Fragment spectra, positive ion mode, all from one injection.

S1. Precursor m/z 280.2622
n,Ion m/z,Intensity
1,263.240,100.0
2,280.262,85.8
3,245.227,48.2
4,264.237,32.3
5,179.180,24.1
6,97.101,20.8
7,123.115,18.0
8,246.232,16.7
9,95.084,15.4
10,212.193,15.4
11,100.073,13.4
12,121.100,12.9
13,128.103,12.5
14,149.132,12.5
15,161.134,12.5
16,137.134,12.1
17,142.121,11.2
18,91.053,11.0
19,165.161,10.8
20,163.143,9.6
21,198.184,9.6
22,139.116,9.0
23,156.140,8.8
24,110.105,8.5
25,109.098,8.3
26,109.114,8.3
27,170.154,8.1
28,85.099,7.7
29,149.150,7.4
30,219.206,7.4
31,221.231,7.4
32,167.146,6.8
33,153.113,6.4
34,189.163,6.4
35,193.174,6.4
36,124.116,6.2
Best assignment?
Ion formula probably C18H34NO+. Retention 351 s.

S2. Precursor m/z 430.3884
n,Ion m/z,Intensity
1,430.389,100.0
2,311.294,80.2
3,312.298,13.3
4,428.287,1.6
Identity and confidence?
Tentatively bis(2-hydroxyethyl)-methyl-(2-octadecanoyloxyethyl)azanium, CCCCCCCCCCCCCCCCCC(=O)OCC[N+](C)(CCO)CCO or a related isomer (C25H52NO4, [M]+). Retention 356 s.
Annotated peaks: m/z 311.294 C20H39O2+ (loss of C5H13NO2) | m/z 430.389 precursor
Ranked candidates: 0.62 bis(2-hydroxyethyl)-methyl-(2-octadecanoyloxyethyl)azanium, CCCCCCCCCCCCCCCCCC(=O)OCC[N+](C)(CCO)CCO as [M]+ | 0.04 2-(2-prop-2-enoxyethoxy)ethyl octadecanoate, C=CCOCCOCCOC(=O)CCCCCCCCCCCCCCCCC as [M+NH4]+ | 0.03 2-[2-[2-(methylamino)ethoxy]ethoxy]ethyl octadecanoate, CCCCCCCCCCCCCCCCCC(=O)OCCOCCOCCNC as [M+H]+ | 0.31 not listed

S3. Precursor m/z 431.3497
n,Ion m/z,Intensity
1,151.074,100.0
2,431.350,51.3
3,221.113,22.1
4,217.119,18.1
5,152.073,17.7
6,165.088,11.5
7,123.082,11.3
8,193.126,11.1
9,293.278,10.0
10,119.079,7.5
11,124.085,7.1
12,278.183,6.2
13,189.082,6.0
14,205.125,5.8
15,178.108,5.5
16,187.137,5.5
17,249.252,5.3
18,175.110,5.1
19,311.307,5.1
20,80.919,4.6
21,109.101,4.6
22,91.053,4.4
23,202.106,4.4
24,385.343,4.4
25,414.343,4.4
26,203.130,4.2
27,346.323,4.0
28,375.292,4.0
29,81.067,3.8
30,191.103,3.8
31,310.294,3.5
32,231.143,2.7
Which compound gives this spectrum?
Ion formula probably C28H47O3+. This scan alone may not settle the call. Retention 351 s.
Annotated peaks: m/z 91.053 C7H7+ | m/z 109.101 C8H13+ | m/z 151.074 C9H11O2+ | m/z 175.110 C12H15O+ | m/z 385.343 C27H45O+ (loss of CH2O2) | m/z 431.350 precursor

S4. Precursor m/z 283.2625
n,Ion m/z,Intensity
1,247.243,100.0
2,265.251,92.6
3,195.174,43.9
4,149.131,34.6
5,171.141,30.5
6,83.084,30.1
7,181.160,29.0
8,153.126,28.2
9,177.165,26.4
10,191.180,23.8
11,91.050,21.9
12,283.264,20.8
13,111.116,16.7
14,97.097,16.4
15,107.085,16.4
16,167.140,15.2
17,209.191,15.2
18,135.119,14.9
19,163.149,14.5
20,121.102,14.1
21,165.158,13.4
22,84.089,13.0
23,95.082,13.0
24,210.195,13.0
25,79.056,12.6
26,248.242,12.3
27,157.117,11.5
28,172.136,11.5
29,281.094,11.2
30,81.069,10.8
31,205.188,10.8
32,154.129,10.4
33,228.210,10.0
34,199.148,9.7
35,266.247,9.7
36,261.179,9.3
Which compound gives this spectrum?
Composition C18H35O2+; not identified further. This scan alone may not settle the call. Retention 324 s.

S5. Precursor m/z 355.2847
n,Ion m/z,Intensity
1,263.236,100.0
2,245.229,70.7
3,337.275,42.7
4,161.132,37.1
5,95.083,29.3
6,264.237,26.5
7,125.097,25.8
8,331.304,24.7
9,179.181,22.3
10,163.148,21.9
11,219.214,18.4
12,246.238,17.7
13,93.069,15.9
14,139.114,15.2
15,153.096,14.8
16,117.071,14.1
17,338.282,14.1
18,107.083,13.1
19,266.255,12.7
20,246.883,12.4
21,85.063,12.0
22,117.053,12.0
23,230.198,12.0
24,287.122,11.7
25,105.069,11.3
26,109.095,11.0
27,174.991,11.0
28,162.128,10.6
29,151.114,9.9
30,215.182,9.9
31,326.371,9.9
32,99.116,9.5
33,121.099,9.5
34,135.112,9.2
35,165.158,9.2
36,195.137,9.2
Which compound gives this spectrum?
Probably MG 18:2, C21H38O4, as [M+H]+. Retention 354 s.

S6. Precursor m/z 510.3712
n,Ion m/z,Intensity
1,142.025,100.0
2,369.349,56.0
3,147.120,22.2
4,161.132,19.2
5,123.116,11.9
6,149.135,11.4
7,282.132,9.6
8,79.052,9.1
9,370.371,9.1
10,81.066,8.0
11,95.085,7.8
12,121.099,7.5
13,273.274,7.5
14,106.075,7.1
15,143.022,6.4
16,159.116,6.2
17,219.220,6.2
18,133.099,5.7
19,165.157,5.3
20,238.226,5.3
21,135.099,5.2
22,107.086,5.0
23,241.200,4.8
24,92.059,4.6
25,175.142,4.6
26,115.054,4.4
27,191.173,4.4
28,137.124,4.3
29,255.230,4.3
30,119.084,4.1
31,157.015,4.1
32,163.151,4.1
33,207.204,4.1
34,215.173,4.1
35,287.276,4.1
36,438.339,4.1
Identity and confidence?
Composition C29H53NO4P+; not identified further. Much of the strong signal is not assigned to this ion. Retention 376 s.

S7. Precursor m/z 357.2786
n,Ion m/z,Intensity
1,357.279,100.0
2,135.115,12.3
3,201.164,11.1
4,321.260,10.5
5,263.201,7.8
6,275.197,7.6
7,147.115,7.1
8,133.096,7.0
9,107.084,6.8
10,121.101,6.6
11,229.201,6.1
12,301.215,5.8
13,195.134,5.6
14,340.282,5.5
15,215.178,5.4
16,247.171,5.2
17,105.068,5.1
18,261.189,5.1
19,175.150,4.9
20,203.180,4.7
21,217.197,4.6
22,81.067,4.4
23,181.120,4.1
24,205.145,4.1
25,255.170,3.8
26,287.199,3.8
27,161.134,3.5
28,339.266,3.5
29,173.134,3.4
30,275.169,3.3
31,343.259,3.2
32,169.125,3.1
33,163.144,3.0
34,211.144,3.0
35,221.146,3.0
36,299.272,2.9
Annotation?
Composition C24H37O2+; not identified further. Retention 345 s.

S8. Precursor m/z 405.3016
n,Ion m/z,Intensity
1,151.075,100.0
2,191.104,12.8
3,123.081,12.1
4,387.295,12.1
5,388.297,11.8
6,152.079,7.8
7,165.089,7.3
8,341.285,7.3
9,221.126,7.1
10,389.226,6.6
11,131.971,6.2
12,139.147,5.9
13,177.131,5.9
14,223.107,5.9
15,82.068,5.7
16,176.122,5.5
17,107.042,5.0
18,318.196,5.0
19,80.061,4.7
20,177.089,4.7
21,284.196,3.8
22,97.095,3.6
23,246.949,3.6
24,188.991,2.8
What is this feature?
Composition C25H41O4+; not identified further. This scan alone may not settle the call. Retention 357 s.
Annotated peaks: m/z 139.147 C10H19+ | m/z 151.075 C9H11O2+ | m/z 388.297 C25H40O3+•
Ranked candidates for C25H40O4 [M+H]+: 0.29 11'-Carboxy-gamma-chromanol, Cc1c(O)cc2c(c1C)OC(C)(CCCC(C)CCCC(C)CCC(=O)O)CC2 | 0.03 CCCCCCC(C)(C)c1cc(O)c2c(c1)OC(C)(CO)C1CCC(CO)CC21 | 0.68 not listed

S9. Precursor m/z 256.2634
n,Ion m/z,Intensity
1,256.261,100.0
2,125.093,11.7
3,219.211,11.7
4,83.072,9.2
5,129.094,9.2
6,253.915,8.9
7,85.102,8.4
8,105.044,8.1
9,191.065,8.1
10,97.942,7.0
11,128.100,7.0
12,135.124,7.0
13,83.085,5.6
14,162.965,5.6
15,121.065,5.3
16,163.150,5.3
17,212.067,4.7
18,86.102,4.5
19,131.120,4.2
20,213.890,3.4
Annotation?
Ion formula probably C16H34NO+. This scan alone may not settle the call. Retention 375 s.

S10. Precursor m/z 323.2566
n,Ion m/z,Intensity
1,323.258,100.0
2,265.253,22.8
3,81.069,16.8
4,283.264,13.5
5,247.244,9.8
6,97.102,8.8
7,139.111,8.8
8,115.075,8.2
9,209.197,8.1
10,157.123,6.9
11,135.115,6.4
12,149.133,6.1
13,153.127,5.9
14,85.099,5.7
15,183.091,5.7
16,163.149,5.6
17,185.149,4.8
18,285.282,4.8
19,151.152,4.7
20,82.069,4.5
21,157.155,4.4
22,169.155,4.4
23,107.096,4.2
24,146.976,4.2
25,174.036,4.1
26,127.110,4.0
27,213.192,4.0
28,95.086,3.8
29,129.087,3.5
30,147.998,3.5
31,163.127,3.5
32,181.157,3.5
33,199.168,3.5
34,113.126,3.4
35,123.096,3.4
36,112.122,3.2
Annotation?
Ion formula probably C20H35O3+. This scan alone may not settle the call. Retention 329 s.

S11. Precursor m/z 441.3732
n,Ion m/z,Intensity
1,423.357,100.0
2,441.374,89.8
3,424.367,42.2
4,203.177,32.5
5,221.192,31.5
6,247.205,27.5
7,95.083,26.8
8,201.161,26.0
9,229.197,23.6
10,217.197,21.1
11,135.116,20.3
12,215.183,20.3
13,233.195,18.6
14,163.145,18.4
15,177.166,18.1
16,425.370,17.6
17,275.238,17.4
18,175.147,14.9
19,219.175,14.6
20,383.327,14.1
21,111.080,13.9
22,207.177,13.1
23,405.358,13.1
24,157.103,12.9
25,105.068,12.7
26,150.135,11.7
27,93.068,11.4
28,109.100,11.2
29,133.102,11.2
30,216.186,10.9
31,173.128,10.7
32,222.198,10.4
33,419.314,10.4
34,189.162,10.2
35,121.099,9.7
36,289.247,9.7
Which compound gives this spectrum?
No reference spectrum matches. No formula scored well. Fragments with one fitting formula: 135.116 C10H15+, 109.100 C8H13+. Retention 338 s.

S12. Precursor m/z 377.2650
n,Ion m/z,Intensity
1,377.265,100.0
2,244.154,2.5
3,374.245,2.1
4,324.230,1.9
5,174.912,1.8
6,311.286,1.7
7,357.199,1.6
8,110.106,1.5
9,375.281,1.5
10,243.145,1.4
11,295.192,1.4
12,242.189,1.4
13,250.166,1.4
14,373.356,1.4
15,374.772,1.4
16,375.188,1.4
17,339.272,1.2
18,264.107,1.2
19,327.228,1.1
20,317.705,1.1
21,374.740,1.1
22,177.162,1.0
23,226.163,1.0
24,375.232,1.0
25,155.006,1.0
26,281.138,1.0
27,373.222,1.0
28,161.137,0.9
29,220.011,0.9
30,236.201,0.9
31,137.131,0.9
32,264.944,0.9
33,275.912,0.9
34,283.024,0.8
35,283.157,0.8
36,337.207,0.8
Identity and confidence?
Ion formula probably C21H38NaO4+. This scan alone may not settle the call. Retention 354 s.

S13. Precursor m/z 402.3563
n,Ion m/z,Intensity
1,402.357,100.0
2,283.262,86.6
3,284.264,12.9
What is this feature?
[M]+ of C23H48NO4; probably 2-hexadecanoyloxyethyl-bis(2-hydroxyethyl)-methylazanium, CCCCCCCCCCCCCCCC(=O)OCC[N+](C)(CCO)CCO or a near isomer. Retention 311 s.
Annotated peaks: m/z 283.262 C18H35O2+ (loss of C5H13NO2) | m/z 402.357 precursor
Ranked candidates: 0.70 2-hexadecanoyloxyethyl-bis(2-hydroxyethyl)-methylazanium, CCCCCCCCCCCCCCCC(=O)OCC[N+](C)(CCO)CCO as [M]+ | 0.03 2-[2-[2-(methylamino)ethoxy]ethoxy]ethyl hexadecanoate, CCCCCCCCCCCCCCCC(=O)OCCOCCOCCNC as [M+H]+ | 0.27 not listed

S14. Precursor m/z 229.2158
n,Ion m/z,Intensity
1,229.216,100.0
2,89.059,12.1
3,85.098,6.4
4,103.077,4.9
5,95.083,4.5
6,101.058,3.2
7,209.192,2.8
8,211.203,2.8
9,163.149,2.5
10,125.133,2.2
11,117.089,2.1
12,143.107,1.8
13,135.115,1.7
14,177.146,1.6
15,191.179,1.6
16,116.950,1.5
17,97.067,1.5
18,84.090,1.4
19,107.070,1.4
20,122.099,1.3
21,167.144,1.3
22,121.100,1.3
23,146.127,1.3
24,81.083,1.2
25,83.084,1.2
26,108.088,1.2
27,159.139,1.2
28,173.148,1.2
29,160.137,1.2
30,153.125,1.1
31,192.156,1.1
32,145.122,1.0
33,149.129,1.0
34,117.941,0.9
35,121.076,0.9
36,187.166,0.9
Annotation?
Ion C14H29O2+, likely [M+H]+ of C14H28O2; structure open. Retention 365 s.

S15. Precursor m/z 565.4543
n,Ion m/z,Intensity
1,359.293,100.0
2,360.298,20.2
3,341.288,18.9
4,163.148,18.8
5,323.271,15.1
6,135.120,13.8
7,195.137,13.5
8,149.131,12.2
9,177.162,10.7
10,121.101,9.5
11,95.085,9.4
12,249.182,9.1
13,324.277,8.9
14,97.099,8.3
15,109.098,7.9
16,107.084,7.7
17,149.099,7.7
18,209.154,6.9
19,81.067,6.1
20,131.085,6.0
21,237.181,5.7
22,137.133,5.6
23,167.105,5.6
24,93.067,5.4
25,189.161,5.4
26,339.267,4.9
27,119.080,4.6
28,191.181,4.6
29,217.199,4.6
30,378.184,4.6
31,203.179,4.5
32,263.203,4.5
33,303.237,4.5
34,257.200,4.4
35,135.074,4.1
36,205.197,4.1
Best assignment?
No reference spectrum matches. No formula scored well. Fragments with one fitting formula: 163.148 C12H19+, 149.131 C11H17+, 131.085 C10H11+, 121.101 C9H13+, 95.085 C7H11+. Retention 314 s.

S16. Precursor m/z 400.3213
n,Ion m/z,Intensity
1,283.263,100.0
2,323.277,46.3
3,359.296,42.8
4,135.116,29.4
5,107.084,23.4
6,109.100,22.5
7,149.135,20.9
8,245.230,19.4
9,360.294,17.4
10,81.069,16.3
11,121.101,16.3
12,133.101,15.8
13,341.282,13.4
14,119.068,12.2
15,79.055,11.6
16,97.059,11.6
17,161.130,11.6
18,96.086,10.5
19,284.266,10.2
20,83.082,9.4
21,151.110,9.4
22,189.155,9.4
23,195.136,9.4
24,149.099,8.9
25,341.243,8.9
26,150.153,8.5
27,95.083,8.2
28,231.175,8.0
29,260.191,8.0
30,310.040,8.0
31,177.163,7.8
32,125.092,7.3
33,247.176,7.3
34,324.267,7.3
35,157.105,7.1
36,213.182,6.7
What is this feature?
Ion formula probably C26H42NO2+. Retention 316 s.

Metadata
Species: Homo sapiens
MS platform: maXis
Material: feces
Method: reverse phase C18, ESI positive, maXis II
Extract: methanol-water (1:1)
Clinical group: healthy
Dataset: twin study
